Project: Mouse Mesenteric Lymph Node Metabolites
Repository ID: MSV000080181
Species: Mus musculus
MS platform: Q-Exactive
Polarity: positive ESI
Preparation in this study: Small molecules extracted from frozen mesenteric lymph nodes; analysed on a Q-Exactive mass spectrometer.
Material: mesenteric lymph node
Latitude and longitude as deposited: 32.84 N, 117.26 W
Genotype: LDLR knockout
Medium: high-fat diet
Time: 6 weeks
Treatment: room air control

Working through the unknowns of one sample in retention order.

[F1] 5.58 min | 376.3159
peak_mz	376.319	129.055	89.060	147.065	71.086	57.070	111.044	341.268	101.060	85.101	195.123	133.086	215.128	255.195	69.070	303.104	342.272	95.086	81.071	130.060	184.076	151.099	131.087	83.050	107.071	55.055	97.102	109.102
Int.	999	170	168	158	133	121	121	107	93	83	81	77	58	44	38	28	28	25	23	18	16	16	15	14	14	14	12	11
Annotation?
Small ions: 109.102 C8H13+, 107.071 C4H11O3+, 97.102 C7H13+, 95.086 C7H11+, 89.060 C4H9O2+, 85.101 C6H13+, 83.050 C5H7O+, 81.071 C6H9+, 71.086 C5H11+, 69.070 C5H9+, 57.070 C4H9+, 55.055 C4H7+. Formula: undetermined. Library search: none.

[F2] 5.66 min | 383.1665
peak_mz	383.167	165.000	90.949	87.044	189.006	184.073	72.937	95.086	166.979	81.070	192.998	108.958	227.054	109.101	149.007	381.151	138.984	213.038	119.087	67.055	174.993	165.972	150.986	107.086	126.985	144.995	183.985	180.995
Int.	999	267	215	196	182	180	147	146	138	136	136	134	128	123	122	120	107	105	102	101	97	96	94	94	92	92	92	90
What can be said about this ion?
Probably not a sample metabolite as such: iron adduct ion, FeC14H35N2O4S+.

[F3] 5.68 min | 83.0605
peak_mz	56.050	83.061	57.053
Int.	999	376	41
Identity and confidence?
Likely formula C4H6N2 ([M+H]+, ion C4H7N2+).
Peaks: 83.061 = C4H7N2+ precursor; 56.050 = C3H6N+ (HCN lost)
Chance of each structure for C4H6N2 [M+H]+: 0.39 Fomepizole, Cc1cn[nH]c1; 0.09 4-methylimidazole, Cc1cnc[nH]1; 0.52 not listed

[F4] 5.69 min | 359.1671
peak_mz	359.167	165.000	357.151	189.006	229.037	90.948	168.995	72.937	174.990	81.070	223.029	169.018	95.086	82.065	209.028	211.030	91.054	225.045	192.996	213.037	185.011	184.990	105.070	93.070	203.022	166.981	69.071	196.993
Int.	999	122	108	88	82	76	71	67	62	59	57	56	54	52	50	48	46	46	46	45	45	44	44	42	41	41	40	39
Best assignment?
Reads as metal adduct ion.

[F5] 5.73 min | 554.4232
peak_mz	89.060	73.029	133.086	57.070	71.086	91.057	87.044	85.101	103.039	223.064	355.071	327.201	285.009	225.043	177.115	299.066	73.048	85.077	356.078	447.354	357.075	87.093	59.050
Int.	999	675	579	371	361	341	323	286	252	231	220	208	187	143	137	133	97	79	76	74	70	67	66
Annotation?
Small ions: 103.039 C4H7O3+, 89.060 C4H9O2+, 87.093 C4H11N2+, 87.044 C4H7O2+, 85.101 C6H13+, 85.077 C4H9N2+, 73.029 C3H5O2+, 71.086 C5H11+, 59.050 C3H7O+, 57.070 C4H9+. Formula: undetermined. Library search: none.

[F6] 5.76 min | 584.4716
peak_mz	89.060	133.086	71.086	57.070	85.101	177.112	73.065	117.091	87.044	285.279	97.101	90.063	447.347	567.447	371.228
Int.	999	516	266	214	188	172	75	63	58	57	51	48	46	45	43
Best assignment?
[M+NH4]+ of C30H62O9; a weak lead is CCCCCCCCCCCCCCOCCOCCOCCOCCOCCOCCOCCOCCO or something close to it.
Peaks: 567.447 = C30H63O9+ (NH3 lost); 371.228 = C16H35O9+; 285.279 = C18H37O2+; 177.112 = C8H17O4+; 133.086 = C6H13O3+; 117.091 = C6H13O2+; 97.101 = C7H13+; 89.060 = C4H9O2+; 87.044 = C4H7O2+; 85.101 = C6H13+; 73.065 = C4H9O+; 71.086 = C5H11+; 57.070 = C4H9+
Chance of each structure for C30H62O9 [M+NH4]+: 0.59 CCCCCCCCCCCCCCOCCOCCOCCOCCOCCOCCOCCOCCO; 0.41 not listed

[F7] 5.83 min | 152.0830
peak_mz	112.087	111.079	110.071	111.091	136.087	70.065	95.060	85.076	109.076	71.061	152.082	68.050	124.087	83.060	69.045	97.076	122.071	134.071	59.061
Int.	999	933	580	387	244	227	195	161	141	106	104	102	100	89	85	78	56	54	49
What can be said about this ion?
Likely formula C7H9N3O ([M+H]+, ion C7H10N3O+).
Peaks: 152.082 = C7H10N3O+ precursor; 134.071 = C7H8N3+ (H2O lost); 124.087 = C6H10N3+ (CO lost); 122.071 = C6H8N3+ (CH2O lost); 110.071 = C5H8N3+ (C2H2O lost); 109.076 = C6H9N2+ (HNCO lost); 97.076 = C5H9N2+ (C2HNO lost); 95.060 = C5H7N2+ (C2H3NO lost); 85.076 = C4H9N2+ (C3HNO lost); 83.060 = C4H7N2+ (C3H3NO lost); 71.061 = C3H7N2+ (C4H3NO lost); 70.065 = C4H8N+ (C3H2N2O lost); 69.045 = C3H5N2+ (C4H5NO lost); 68.050 = C4H6N+ (C3H4N2O lost); 59.061 = C2H7N2+ (C5H3NO lost)

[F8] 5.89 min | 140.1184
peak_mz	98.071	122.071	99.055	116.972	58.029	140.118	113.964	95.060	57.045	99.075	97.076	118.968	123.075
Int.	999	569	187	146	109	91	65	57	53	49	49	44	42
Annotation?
Ion formula C7H14N3+; adduct and structure open.

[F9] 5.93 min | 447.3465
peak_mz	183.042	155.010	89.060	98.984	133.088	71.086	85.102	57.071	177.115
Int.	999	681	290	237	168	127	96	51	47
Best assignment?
Ion formula probably C28H47O4+. This scan alone may not settle the call. Much of the strong signal is not assigned to this ion.

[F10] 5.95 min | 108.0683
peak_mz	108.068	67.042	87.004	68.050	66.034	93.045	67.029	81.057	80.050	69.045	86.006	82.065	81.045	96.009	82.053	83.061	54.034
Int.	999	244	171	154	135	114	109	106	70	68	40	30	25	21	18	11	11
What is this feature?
Precursor loses HCN to 81.057. Small ions: 93.045 C5H5N2+, 81.045 C4H5N2+, 80.050 C5H6N+, 69.045 C3H5N2+, 68.050 C4H6N+, 67.029 C3H3N2+, 66.034 C4H4N+. Formula: undetermined. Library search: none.

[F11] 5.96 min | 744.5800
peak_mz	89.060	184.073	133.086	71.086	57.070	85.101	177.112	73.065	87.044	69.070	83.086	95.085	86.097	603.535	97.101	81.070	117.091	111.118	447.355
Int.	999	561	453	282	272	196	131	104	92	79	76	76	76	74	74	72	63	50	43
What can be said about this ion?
Small ions: 97.101 C7H13+, 95.085 C7H11+, 89.060 C4H9O2+, 87.044 C4H7O2+, 86.097 C5H12N+, 85.101 C6H13+, 83.086 C6H11+, 81.070 C6H9+, 73.065 C4H9O+, 71.086 C5H11+, 69.070 C5H9+, 57.070 C4H9+. Formula: undetermined. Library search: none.

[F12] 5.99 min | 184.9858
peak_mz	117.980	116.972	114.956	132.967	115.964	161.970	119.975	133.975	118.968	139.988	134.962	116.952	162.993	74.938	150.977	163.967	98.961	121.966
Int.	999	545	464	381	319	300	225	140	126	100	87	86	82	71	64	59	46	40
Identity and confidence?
Reads as inorganic or metal-containing ion.

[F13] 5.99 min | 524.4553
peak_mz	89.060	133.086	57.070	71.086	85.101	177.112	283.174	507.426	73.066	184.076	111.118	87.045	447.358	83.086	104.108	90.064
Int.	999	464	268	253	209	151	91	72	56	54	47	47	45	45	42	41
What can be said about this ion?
[M+NH4]+ of C28H58O7; a weak lead is CCCCCCCCCCCCCCCCOCCOCCOCCOCCOCCOCCO or something close to it.
Peaks: 507.426 = C28H59O7+ (NH3 lost); 283.174 = C12H27O7+; 87.045 = C4H7O2+; 85.101 = C6H13+; 83.086 = C6H11+; 73.066 = C4H9O+; 71.086 = C5H11+; 57.070 = C4H9+
Chance of each structure for C28H58O7 [M+NH4]+: 0.65 CCCCCCCCCCCCCCCCOCCOCCOCCOCCOCCOCCO; 0.35 not listed

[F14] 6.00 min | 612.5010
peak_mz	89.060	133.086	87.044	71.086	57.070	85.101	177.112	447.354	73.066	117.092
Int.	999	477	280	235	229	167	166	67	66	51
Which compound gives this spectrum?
[M+NH4]+ of C32H66O9; a weak lead is CCCCCCCCCCCCCCCCOCCOCCOCCOCCOCCOCCOCCOCCO or something close to it.
Peaks: 117.092 = C6H13O2+; 87.044 = C4H7O2+; 85.101 = C6H13+; 73.066 = C4H9O+; 71.086 = C5H11+; 57.070 = C4H9+
Chance of each structure for C32H66O9 [M+NH4]+: 0.69 CCCCCCCCCCCCCCCCOCCOCCOCCOCCOCCOCCOCCOCCO; 0.31 not listed

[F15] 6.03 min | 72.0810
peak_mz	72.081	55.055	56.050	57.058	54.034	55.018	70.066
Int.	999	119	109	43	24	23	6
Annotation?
Likely formula C4H9N ([M+H]+, ion C4H10N+).
Peaks: 72.081 = C4H10N+ precursor; 56.050 = C3H6N+ (CH4 lost); 55.055 = C4H7+ (NH3 lost)
Chance of each structure for C4H9N [M+H]+: 0.43 Pyrrolidine, C1CCNC1; 0.08 3-Buten-1-amine, C=CCCN; 0.03 cyclopropyl(methanidyl)azanium, [CH2-][NH2+]C1CC1; 0.46 not listed
